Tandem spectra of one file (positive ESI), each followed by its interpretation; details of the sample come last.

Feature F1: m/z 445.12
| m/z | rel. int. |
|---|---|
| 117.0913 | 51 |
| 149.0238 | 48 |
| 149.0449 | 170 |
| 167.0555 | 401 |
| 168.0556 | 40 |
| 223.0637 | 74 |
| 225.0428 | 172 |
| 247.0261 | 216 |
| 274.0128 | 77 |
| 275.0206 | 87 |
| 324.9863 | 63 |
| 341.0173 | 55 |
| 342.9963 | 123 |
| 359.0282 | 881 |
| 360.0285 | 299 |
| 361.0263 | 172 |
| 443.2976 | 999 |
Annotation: Reads as siloxane background ion. (p = 0.95). RT 1797 s.

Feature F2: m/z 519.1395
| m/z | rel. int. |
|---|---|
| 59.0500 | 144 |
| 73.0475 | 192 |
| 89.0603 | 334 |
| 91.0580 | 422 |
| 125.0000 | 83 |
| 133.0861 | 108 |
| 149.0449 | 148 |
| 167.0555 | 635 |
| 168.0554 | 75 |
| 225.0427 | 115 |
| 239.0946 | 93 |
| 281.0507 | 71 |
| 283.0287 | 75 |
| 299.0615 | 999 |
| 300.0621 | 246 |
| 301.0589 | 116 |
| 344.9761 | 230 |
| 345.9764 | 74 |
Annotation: Reads as siloxane background ion. (p = 0.95). RT 1798 s.

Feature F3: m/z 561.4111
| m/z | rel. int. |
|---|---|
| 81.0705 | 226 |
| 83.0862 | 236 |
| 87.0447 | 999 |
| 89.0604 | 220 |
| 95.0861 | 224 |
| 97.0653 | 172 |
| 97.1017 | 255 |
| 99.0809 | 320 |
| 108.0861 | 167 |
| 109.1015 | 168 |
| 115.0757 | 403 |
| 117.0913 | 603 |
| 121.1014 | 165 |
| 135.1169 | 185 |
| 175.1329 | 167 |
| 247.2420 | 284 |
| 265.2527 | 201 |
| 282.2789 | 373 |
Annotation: Fragments with one fitting formula: 121.1014 C9H13+, 117.0913 C6H13O2+, 115.0757 C6H11O2+, 109.1015 C8H13+, 99.0809 C6H11O+, 97.1017 C7H13+, 97.0653 C6H9O+, 95.0861 C7H11+, 89.0604 C4H9O2+, 87.0447 C4H7O2+, 83.0862 C6H11+, 81.0705 C6H9+. Often a marker: 89.0604 (polyethylene glycol unit); isomers are possible. RT 1799 s.

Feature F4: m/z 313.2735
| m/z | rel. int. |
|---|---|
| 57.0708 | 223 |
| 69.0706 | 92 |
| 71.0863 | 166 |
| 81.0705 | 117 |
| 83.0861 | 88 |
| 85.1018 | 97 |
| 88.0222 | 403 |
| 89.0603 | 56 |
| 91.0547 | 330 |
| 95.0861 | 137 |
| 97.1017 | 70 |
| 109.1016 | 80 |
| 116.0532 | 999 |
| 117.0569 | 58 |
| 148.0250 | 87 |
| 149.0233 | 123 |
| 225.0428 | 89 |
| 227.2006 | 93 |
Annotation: Fragments with one fitting formula: 109.1016 C8H13+, 97.1017 C7H13+, 95.0861 C7H11+, 91.0547 C7H7+, 89.0603 C4H9O2+, 85.1018 C6H13+, 83.0861 C6H11+, 81.0705 C6H9+, 71.0863 C5H11+, 69.0706 C5H9+. Often a marker: 91.0547 (benzyl or tropylium); isomers are possible. RT 1799 s.

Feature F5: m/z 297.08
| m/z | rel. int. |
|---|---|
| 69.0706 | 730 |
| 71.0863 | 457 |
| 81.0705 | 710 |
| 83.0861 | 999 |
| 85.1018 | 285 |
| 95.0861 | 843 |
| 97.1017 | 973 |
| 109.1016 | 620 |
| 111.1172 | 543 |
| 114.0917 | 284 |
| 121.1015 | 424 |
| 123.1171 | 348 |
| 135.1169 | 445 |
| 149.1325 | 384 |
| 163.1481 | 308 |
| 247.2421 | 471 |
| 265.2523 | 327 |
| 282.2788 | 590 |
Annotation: Fragments with one fitting formula: 123.1171 C9H15+, 121.1015 C9H13+, 111.1172 C8H15+, 109.1016 C8H13+, 97.1017 C7H13+, 95.0861 C7H11+, 85.1018 C6H13+, 83.0861 C6H11+, 81.0705 C6H9+, 71.0863 C5H11+, 69.0706 C5H9+. RT 1800 s.

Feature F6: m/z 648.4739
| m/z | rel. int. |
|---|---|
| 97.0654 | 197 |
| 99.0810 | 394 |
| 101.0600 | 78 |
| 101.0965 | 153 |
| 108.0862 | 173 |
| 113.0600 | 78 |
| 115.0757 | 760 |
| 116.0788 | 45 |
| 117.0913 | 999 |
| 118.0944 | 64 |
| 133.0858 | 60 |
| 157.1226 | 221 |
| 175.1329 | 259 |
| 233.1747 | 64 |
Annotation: Fragments with one fitting formula: 117.0913 C6H13O2+, 115.0757 C6H11O2+, 113.0600 C6H9O2+, 101.0965 C6H13O+, 101.0600 C5H9O2+, 99.0810 C6H11O+, 97.0654 C6H9O+. RT 1800 s.

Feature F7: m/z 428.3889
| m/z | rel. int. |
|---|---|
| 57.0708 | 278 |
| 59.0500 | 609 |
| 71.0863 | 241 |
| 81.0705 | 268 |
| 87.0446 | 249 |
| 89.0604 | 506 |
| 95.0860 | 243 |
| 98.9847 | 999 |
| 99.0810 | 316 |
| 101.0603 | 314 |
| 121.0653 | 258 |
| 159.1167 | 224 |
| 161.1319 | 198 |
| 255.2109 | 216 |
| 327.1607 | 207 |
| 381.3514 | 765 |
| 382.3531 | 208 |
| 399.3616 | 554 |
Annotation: Fragments with one fitting formula: 121.0653 C8H9O+, 101.0603 C5H9O2+, 99.0810 C6H11O+, 95.0860 C7H11+, 89.0604 C4H9O2+, 87.0446 C4H7O2+, 81.0705 C6H9+, 71.0863 C5H11+. Often a marker: 89.0604 (polyethylene glycol unit); isomers are possible. RT 1800 s.

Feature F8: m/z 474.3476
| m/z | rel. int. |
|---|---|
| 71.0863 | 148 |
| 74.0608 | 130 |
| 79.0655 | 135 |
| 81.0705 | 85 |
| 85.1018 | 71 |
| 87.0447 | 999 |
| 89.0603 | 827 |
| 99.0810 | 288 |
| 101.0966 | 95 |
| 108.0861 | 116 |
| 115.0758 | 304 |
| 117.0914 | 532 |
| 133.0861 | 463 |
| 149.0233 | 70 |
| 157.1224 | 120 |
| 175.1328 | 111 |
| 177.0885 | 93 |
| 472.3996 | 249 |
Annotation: Fragments with one fitting formula: 117.0914 C6H13O2+, 115.0758 C6H11O2+, 101.0966 C6H13O+, 99.0810 C6H11O+, 89.0603 C4H9O2+, 87.0447 C4H7O2+, 85.1018 C6H13+, 81.0705 C6H9+, 74.0608 C3H8NO+, 71.0863 C5H11+. Often a marker: 89.0603 (polyethylene glycol unit); isomers are possible. RT 1800 s.

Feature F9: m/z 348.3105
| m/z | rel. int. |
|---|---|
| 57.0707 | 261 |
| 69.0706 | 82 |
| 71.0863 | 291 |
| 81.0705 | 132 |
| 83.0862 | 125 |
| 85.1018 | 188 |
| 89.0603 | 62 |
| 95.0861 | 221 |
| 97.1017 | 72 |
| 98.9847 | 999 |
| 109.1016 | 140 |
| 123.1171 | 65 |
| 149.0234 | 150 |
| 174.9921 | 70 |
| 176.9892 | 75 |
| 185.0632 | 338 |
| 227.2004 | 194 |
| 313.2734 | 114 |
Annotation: Fragments with one fitting formula: 123.1171 C9H15+, 109.1016 C8H13+, 97.1017 C7H13+, 95.0861 C7H11+, 89.0603 C4H9O2+, 85.1018 C6H13+, 83.0862 C6H11+, 81.0705 C6H9+, 71.0863 C5H11+, 69.0706 C5H9+. RT 1801 s.

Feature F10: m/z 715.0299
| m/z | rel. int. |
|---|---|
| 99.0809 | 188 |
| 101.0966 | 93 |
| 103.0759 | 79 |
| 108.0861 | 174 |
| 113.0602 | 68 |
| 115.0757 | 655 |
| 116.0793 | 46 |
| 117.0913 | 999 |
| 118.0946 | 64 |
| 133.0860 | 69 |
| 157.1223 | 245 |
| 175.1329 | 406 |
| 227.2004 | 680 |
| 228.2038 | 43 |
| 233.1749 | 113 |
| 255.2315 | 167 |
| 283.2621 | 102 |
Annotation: Fragments with one fitting formula: 117.0913 C6H13O2+, 115.0757 C6H11O2+, 113.0602 C6H9O2+, 103.0759 C5H11O2+, 101.0966 C6H13O+, 99.0809 C6H11O+. RT 1801 s.

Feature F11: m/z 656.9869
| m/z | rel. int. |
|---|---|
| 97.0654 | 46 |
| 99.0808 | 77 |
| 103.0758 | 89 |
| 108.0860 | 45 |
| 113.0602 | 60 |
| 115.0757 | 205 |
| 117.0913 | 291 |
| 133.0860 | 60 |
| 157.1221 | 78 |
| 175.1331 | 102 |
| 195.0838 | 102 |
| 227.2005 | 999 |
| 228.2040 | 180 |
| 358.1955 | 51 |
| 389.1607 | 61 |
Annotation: Fragments with one fitting formula: 117.0913 C6H13O2+, 115.0757 C6H11O2+, 113.0602 C6H9O2+, 103.0758 C5H11O2+, 99.0808 C6H11O+. RT 1803 s.

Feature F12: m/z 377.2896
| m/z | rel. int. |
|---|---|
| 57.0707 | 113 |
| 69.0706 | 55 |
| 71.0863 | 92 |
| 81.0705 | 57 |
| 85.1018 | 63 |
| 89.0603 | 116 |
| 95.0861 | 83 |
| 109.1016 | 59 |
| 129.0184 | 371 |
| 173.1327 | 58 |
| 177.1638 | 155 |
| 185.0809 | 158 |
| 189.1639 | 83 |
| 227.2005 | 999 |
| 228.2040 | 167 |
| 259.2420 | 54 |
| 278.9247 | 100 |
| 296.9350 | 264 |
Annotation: Fragments with one fitting formula: 109.1016 C8H13+, 95.0861 C7H11+, 89.0603 C4H9O2+, 85.1018 C6H13+, 81.0705 C6H9+, 71.0863 C5H11+, 69.0706 C5H9+. RT 1803 s.

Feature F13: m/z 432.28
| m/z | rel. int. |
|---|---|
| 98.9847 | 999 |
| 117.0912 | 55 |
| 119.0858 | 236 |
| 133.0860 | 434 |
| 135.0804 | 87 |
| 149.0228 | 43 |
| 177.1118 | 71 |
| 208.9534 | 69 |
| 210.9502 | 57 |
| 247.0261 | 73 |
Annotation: Fragments with one fitting formula: 119.0858 C9H11+, 117.0912 C6H13O2+. RT 1804 s.

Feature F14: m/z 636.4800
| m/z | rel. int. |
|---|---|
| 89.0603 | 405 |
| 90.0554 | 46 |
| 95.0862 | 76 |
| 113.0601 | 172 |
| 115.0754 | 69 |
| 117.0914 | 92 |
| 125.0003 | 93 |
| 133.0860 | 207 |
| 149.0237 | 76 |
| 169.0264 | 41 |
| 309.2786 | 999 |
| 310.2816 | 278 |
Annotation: Fragments with one fitting formula: 117.0914 C6H13O2+, 115.0754 C6H11O2+, 113.0601 C6H9O2+, 95.0862 C7H11+, 89.0603 C4H9O2+. Often a marker: 89.0603 (polyethylene glycol unit); isomers are possible. RT 1804 s.

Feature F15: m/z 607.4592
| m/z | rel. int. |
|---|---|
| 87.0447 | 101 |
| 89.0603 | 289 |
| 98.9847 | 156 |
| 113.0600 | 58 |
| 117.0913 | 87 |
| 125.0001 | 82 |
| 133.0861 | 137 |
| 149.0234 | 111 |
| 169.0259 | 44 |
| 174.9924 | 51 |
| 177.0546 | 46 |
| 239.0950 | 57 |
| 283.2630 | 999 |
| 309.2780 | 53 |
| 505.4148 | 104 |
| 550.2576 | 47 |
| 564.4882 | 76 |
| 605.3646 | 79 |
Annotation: Fragments with one fitting formula: 117.0913 C6H13O2+, 113.0600 C6H9O2+, 89.0603 C4H9O2+, 87.0447 C4H7O2+. Often a marker: 89.0603 (polyethylene glycol unit); isomers are possible. RT 1804 s.

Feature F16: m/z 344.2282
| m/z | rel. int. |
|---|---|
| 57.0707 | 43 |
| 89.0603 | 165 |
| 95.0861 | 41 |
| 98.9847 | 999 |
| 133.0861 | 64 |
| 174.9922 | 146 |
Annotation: Fragments with one fitting formula: 89.0603 C4H9O2+. Often a marker: 89.0603 (polyethylene glycol unit); isomers are possible. RT 1804 s.

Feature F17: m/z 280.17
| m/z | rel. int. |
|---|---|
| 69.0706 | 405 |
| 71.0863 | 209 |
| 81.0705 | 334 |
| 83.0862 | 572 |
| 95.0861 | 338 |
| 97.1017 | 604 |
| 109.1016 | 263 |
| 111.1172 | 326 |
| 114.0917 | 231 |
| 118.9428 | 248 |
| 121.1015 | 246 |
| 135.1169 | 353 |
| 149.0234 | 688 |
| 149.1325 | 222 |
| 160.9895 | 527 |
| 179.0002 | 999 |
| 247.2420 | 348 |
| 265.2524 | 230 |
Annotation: Fragments with one fitting formula: 135.1169 C10H15+, 121.1015 C9H13+, 114.0917 C6H12NO+, 111.1172 C8H15+, 109.1016 C8H13+, 97.1017 C7H13+, 95.0861 C7H11+, 83.0862 C6H11+, 81.0705 C6H9+, 71.0863 C5H11+, 69.0706 C5H9+. RT 1804 s.

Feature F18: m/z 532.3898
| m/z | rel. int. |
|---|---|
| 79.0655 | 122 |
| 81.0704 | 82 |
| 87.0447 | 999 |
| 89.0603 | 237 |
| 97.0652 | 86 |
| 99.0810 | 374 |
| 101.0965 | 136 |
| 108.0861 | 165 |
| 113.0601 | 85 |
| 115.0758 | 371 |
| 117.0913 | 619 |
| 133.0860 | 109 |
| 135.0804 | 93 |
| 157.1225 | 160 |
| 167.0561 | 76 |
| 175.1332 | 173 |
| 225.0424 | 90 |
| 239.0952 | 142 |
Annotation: Fragments with one fitting formula: 117.0913 C6H13O2+, 115.0758 C6H11O2+, 113.0601 C6H9O2+, 101.0965 C6H13O+, 99.0810 C6H11O+, 97.0652 C6H9O+, 89.0603 C4H9O2+, 87.0447 C4H7O2+, 81.0704 C6H9+. Often a marker: 89.0603 (polyethylene glycol unit); isomers are possible. RT 1805 s.

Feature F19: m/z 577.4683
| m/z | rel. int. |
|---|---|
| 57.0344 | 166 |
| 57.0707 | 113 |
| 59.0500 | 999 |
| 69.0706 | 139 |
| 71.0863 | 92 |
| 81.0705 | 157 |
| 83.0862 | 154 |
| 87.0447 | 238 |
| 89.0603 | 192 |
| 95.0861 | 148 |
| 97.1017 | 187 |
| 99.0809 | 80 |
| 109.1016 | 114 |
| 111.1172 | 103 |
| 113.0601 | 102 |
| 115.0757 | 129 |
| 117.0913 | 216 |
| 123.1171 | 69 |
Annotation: Fragments with one fitting formula: 123.1171 C9H15+, 117.0913 C6H13O2+, 115.0757 C6H11O2+, 113.0601 C6H9O2+, 111.1172 C8H15+, 109.1016 C8H13+, 99.0809 C6H11O+, 97.1017 C7H13+, 95.0861 C7H11+, 89.0603 C4H9O2+, 87.0447 C4H7O2+, 83.0862 C6H11+, 81.0705 C6H9+, 71.0863 C5H11+, 69.0706 C5H9+, 59.0500 C3H7O+. Often a marker: 89.0603 (polyethylene glycol unit); isomers are possible. RT 1806 s.

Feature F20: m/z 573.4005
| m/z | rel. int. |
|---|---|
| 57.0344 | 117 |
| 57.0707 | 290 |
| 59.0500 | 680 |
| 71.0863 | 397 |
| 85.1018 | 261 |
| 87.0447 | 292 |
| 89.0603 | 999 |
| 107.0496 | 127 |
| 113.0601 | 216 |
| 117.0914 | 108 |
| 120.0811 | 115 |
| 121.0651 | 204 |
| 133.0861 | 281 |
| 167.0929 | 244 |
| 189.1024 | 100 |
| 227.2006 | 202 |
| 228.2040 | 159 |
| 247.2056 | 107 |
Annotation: Fragments with one fitting formula: 121.0651 C8H9O+, 120.0811 C8H10N+, 117.0914 C6H13O2+, 113.0601 C6H9O2+, 107.0496 C7H7O+, 89.0603 C4H9O2+, 87.0447 C4H7O2+, 85.1018 C6H13+, 71.0863 C5H11+, 59.0500 C3H7O+. Often a marker: 89.0603 (polyethylene glycol unit); isomers are possible. RT 1807 s.

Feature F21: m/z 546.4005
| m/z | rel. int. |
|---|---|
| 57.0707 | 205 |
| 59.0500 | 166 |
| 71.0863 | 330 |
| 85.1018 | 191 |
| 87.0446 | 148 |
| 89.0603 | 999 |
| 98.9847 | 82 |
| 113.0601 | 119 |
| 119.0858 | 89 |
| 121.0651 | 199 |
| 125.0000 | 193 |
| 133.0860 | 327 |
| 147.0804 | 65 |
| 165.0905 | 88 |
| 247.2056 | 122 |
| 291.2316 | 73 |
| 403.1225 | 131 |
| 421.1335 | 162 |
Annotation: Fragments with one fitting formula: 121.0651 C8H9O+, 119.0858 C9H11+, 113.0601 C6H9O2+, 89.0603 C4H9O2+, 87.0446 C4H7O2+, 85.1018 C6H13+, 71.0863 C5H11+, 59.0500 C3H7O+, 57.0707 C4H9+. Often a marker: 89.0603 (polyethylene glycol unit); isomers are possible. RT 1807 s.

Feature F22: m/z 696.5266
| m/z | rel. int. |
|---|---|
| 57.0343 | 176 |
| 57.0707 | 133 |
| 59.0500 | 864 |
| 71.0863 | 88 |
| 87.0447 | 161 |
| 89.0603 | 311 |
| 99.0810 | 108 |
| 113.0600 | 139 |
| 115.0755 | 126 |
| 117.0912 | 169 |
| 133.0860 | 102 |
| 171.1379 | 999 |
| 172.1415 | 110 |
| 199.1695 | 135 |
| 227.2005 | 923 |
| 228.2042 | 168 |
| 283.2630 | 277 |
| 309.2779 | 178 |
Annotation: Fragments with one fitting formula: 117.0912 C6H13O2+, 115.0755 C6H11O2+, 113.0600 C6H9O2+, 99.0810 C6H11O+, 89.0603 C4H9O2+, 87.0447 C4H7O2+, 71.0863 C5H11+, 59.0500 C3H7O+, 57.0707 C4H9+. Often a marker: 89.0603 (polyethylene glycol unit); isomers are possible. RT 1808 s.

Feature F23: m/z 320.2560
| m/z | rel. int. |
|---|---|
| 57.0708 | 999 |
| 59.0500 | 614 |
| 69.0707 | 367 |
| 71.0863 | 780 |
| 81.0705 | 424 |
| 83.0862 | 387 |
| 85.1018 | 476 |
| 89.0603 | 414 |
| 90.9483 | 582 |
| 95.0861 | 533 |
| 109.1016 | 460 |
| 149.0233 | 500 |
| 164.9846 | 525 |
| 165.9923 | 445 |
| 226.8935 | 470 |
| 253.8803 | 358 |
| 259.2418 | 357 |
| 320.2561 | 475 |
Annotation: Fragments with one fitting formula: 109.1016 C8H13+, 95.0861 C7H11+, 89.0603 C4H9O2+, 85.1018 C6H13+, 83.0862 C6H11+, 81.0705 C6H9+, 71.0863 C5H11+, 69.0707 C5H9+, 59.0500 C3H7O+. Often a marker: 89.0603 (polyethylene glycol unit); isomers are possible. RT 1808 s.

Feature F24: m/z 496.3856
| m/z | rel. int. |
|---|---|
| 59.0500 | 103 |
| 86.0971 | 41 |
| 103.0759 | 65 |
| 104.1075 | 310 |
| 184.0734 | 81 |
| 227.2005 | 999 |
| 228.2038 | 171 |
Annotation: Fragments with one fitting formula: 104.1075 C5H14NO+, 103.0759 C5H11O2+, 59.0500 C3H7O+. Often a marker: 104.1075 (choline); isomers are possible. RT 1808 s.

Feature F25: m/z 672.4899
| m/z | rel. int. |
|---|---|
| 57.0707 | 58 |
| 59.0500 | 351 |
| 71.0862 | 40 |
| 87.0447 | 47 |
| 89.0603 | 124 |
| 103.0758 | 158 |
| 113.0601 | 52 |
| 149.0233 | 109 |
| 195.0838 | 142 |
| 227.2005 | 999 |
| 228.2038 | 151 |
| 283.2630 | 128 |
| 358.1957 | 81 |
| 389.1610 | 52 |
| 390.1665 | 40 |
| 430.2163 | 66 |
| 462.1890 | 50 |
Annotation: Fragments with one fitting formula: 113.0601 C6H9O2+, 103.0758 C5H11O2+, 89.0603 C4H9O2+, 59.0500 C3H7O+. RT 1809 s.

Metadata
Source: Theonella swinhoei
MS platform: Q Exactive
This injection: strain: yellow chemotype; material: whole sponge
Data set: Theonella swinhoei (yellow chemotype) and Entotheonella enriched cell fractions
